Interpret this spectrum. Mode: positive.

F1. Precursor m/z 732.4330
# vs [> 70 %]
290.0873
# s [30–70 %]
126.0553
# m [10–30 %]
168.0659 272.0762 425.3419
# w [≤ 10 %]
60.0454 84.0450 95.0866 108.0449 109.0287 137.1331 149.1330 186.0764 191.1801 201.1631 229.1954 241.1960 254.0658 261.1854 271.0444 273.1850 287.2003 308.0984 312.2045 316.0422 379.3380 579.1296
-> Ranked ion formulas (unconfirmed): C40H62NO11+, score 0.59. Assuming C40H62NO11+: peaks explained: 425.3419 C29H45O2+, 308.0984 C11H18NO9+, 290.0873 C11H16NO8+, 287.2003 C19H27O2+, 273.1850 C18H25O2+, 272.0762 C11H14NO7+, 261.1854 C17H25O2+, 254.0658 C11H12NO6+, 168.0659 C8H10NO3+, 126.0553 C6H8NO2+, 84.0450 C4H6NO+. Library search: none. Retention time: 356 s.

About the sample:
Organism or sample type: Mucuna pruriens
Mass spectrometer: Orbitrap Fusion
Run details: material: leaf; setting: botanical garden, adult live plants
Study: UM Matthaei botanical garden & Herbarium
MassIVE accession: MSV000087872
